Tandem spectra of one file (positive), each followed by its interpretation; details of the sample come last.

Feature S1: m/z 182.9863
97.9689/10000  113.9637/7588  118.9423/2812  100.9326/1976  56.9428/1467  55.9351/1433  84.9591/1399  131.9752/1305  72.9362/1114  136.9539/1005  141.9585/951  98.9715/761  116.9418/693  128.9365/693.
Likely inorganic or metal-containing ion. Retention time: 1.0 min.

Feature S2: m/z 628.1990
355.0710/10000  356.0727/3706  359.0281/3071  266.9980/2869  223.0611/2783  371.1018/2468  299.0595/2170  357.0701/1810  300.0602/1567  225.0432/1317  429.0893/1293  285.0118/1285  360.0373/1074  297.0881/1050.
Likely siloxane background ion. Retention time: 9.0 min.

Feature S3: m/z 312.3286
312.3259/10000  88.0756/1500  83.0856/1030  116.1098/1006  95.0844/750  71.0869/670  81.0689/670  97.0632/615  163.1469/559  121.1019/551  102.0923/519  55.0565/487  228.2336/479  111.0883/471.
Ion formula probably C20H42NO+. Retention time: 9.2 min.
Possible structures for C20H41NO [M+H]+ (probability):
  Icosanamide, CCCCCCCCCCCCCCCCCCCC(N)=O, p=0.28
  something else, p=0.72
Fragment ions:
  71.0869 = C5H11+
  81.0689 = C6H9+
  83.0856 = C6H11+
  88.0756 = C4H10NO+
  95.0844 = C7H11+
  97.0632 = C6H9O+
  102.0923 = C5H12NO+
  121.1019 = C9H13+
  163.1469 = C12H19+
  228.2336 = C14H30NO+
  312.3259 = C20H42NO+ (precursor)

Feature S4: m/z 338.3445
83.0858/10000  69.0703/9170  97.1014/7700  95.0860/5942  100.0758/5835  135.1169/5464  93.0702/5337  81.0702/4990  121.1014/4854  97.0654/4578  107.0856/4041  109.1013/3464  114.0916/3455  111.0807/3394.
Likely the lipid FA 22:1 amide (C22H43NO, [M+H]+). Retention time: 9.2 min.
Fragment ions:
  69.0703 = C5H9+
  81.0702 = C6H9+
  83.0858 = C6H11+
  93.0702 = C7H9+
  95.0860 = C7H11+
  97.0654 = C6H9O+
  97.1014 = C7H13+
  100.0758 = C5H10NO+
  107.0856 = C8H11+
  109.1013 = C8H13+
  111.0807 = C7H11O+
  114.0916 = C6H12NO+
  121.1014 = C9H13+
  135.1169 = C10H15+

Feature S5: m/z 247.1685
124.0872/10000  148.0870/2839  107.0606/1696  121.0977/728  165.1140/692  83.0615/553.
Ion formula probably C12H19N6+. Retention time: 9.2 min.
Fragment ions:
  83.0615 = C4H7N2+
  107.0606 = C6H7N2+
  124.0872 = C6H10N3+
  148.0870 = C8H10N3+
  165.1140 = C8H13N4+

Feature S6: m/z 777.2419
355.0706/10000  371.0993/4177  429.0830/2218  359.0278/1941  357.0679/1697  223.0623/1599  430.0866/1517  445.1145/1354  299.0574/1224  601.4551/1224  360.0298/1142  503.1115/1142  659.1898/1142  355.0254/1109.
Likely siloxane background ion. Retention time: 9.7 min.

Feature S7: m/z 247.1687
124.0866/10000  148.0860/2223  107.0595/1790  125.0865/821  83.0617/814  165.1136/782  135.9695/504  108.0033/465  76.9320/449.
Ion formula probably C12H19N6+. Retention time: 9.7 min.
Fragment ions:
  83.0617 = C4H7N2+
  107.0595 = C6H7N2+
  124.0866 = C6H10N3+
  148.0860 = C8H10N3+
  165.1136 = C8H13N4+

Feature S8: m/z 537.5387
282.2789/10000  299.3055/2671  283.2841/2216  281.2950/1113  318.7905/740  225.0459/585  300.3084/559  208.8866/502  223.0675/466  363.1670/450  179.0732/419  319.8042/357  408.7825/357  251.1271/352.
[M+H]+ of C34H68N2O2; a weak lead is N-[2-(hexadecanoylamino)ethyl]hexadecanamide, CCCCCCCCCCCCCCCC(=O)NCCNC(=O)CCCCCCCCCCCCCCC or something close to it. Class: Fatty Acyls. Retention time: 10.2 min.
Possible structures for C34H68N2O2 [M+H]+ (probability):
  N-[2-(hexadecanoylamino)ethyl]hexadecanamide, CCCCCCCCCCCCCCCC(=O)NCCNC(=O)CCCCCCCCCCCCCCC, p=0.62
  something else, p=0.38
Fragment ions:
  281.2950 = C18H37N2+
  282.2789 = C18H36NO+
  299.3055 = C18H39N2O+

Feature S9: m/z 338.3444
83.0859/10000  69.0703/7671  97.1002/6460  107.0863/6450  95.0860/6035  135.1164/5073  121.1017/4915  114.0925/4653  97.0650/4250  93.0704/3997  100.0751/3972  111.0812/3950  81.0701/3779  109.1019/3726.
Ion C22H44NO+, likely [M+H]+ of C22H43NO; structure open. Class: Fatty Acyls. Retention time: 10.3 min.
Fragment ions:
  69.0703 = C5H9+
  81.0701 = C6H9+
  83.0859 = C6H11+
  93.0704 = C7H9+
  95.0860 = C7H11+
  97.0650 = C6H9O+
  97.1002 = C7H13+
  100.0751 = C5H10NO+
  107.0863 = C8H11+
  109.1019 = C8H13+
  111.0812 = C7H11O+
  114.0925 = C6H12NO+
  121.1017 = C9H13+
  135.1164 = C10H15+

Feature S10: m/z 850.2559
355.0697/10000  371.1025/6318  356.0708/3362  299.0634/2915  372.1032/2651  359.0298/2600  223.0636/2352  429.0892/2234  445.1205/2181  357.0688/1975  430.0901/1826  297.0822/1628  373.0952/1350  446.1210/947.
Likely siloxane background ion. Retention time: 10.4 min.

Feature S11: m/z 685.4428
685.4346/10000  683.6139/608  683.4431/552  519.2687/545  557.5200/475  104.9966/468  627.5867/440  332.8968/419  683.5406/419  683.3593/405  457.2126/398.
The ion is C42H63NaO4P+. This ion alone may not settle the call. Retention time: 10.6 min.

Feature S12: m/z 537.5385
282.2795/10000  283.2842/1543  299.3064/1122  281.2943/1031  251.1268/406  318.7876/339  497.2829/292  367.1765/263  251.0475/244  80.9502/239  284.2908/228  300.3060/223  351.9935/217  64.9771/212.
[M+H]+ of C34H68N2O2; a weak lead is N-[2-(hexadecanoylamino)ethyl]hexadecanamide, CCCCCCCCCCCCCCCC(=O)NCCNC(=O)CCCCCCCCCCCCCCC or something close to it. Class: Fatty Acyls. Retention time: 10.7 min.
Possible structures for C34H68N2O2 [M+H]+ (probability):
  N-[2-(hexadecanoylamino)ethyl]hexadecanamide, CCCCCCCCCCCCCCCC(=O)NCCNC(=O)CCCCCCCCCCCCCCC, p=0.66
  something else, p=0.34
Fragment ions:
  281.2943 = C18H37N2+
  282.2795 = C18H36NO+
  299.3064 = C18H39N2O+

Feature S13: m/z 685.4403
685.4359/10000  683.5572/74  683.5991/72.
The ion is C42H63NaO4P+. This ion alone may not settle the call. Retention time: 11.0 min.

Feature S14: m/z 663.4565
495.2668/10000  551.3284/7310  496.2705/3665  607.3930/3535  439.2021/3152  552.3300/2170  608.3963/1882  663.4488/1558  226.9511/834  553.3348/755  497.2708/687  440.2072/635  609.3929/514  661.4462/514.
[M+H]+ of C42H63O4P, probably Tris(2,4-di-tert-butylphenyl)phosphate, CC(C)(C)c1ccc(OP(=O)(Oc2ccc(C(C)(C)C)cc2C(C)(C)C)Oc2ccc(C(C)(C)C)cc2C(C)(C)C)c(C(C)(C)C)c1. Class: Organic phosphoric acids and derivatives. Retention time: 11.0 min.
Possible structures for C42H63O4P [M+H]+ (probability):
  Tris(2,4-di-tert-butylphenyl)phosphate, CC(C)(C)c1ccc(OP(=O)(Oc2ccc(C(C)(C)C)cc2C(C)(C)C)Oc2ccc(C(C)(C)C)cc2C(C)(C)C)c(C(C)(C)C)c1, p=0.83
  something else, p=0.17
Fragment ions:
  439.2021 = C26H32O4P+
  495.2668 = C30H40O4P+
  551.3284 = C34H48O4P+
  607.3930 = C38H56O4P+

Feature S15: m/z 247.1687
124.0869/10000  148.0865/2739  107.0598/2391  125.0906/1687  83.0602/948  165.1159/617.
Ion formula probably C12H19N6+. Retention time: 11.3 min.
Fragment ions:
  83.0602 = C4H7N2+
  107.0598 = C6H7N2+
  124.0869 = C6H10N3+
  148.0865 = C8H10N3+

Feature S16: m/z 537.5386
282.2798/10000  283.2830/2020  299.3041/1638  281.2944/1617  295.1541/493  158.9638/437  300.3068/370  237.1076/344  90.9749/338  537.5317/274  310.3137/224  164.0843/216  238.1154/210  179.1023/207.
[M+H]+ of C34H68N2O2; a weak lead is N-[2-(hexadecanoylamino)ethyl]hexadecanamide, CCCCCCCCCCCCCCCC(=O)NCCNC(=O)CCCCCCCCCCCCCCC or something close to it. Class: Fatty Acyls. Retention time: 11.4 min.
Possible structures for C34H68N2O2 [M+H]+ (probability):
  N-[2-(hexadecanoylamino)ethyl]hexadecanamide, CCCCCCCCCCCCCCCC(=O)NCCNC(=O)CCCCCCCCCCCCCCC, p=0.66
  something else, p=0.34
Fragment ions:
  281.2944 = C18H37N2+
  282.2798 = C18H36NO+
  299.3041 = C18H39N2O+
  537.5317 = C34H69N2O2+ (precursor)

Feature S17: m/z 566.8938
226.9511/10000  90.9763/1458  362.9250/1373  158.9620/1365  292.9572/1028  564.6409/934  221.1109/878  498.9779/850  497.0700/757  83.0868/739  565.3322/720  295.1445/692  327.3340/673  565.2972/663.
Likely inorganic or metal-containing ion. Retention time: 11.5 min.

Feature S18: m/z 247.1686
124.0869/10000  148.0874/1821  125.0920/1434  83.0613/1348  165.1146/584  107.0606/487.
Ion formula probably C12H19N6+. Retention time: 11.8 min.
Fragment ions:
  83.0613 = C4H7N2+
  107.0606 = C6H7N2+
  124.0869 = C6H10N3+
  148.0874 = C8H10N3+

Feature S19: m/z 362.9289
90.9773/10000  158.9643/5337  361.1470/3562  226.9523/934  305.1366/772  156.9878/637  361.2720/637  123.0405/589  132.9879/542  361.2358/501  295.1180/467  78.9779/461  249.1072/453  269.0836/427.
Likely salt cluster ion: C2H9O10SNa6+. Retention time: 11.9 min.

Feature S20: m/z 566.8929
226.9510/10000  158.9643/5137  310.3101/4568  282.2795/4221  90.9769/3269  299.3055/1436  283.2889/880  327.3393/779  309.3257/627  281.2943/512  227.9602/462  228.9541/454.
Likely inorganic or metal-containing ion. Retention time: 12.1 min.

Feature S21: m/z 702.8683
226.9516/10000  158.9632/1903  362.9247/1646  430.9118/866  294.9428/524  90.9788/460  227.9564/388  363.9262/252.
Likely salt cluster ion: C7H14O21P2Na9+. A better scan would help confirm this. Retention time: 12.1 min.

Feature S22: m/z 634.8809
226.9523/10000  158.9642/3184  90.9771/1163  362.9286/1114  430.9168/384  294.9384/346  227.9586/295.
Likely inorganic or metal-containing ion. Retention time: 12.1 min.

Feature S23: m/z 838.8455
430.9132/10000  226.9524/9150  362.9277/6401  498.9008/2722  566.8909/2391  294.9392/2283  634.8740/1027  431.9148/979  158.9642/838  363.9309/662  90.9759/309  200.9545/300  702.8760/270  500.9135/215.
Likely salt cluster ion: C12H8O20F6Na11+. A better scan would help confirm this. Retention time: 12.1 min.

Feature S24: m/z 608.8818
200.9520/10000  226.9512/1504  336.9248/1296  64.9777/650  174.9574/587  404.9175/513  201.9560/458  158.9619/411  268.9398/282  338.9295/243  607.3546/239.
Likely inorganic or metal-containing ion. Retention time: 12.1 min.

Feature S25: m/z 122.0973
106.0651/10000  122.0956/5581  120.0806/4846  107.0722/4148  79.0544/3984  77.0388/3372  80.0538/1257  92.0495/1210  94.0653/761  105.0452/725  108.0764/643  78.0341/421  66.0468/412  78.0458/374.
Ion C8H12N+, likely [M+H]+ of C8H11N; structure open. Retention time: 12.1 min.
Possible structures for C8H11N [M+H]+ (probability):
  2,4,6-Trimethylpyridine, Cc1cc(C)nc(C)c1, p=0.21
  3,5-Xylidine, Cc1cc(C)cc(N)c1, p=0.04
  2,3-Xylidine, Cc1cccc(N)c1C, p=0.03
  2,4-Dimethylaniline, Cc1ccc(N)c(C)c1, p=0.03
  something else, p=0.69
Fragment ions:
  77.0388 = C6H5+
  78.0341 = C5H4N+
  79.0544 = C6H7+
  92.0495 = C6H6N+
  94.0653 = C6H8N+
  106.0651 = C7H8N+
  122.0956 = C8H12N+ (precursor)

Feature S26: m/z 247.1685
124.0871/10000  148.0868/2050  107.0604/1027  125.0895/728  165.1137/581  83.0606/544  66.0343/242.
Ion formula probably C12H19N6+. Retention time: 12.1 min.
Fragment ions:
  83.0606 = C4H7N2+
  107.0604 = C6H7N2+
  124.0871 = C6H10N3+
  148.0868 = C8H10N3+
  165.1137 = C8H13N4+

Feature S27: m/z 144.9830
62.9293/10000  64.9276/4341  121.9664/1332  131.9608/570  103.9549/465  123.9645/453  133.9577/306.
Likely inorganic or metal-containing ion. Retention time: 12.1 min.

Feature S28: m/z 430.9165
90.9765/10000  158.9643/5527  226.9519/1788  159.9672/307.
Likely inorganic or metal-containing ion. Retention time: 12.1 min.

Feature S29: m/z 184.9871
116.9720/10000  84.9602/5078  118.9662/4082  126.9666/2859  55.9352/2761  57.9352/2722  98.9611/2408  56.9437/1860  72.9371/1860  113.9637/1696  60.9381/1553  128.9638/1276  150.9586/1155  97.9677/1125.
Likely inorganic or metal-containing ion. A better scan would help confirm this. Retention time: 12.2 min.

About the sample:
Mass spectrometer: maXis
Run type: blank
Dataset: IBD Severity Part 2 Human Samples
Repository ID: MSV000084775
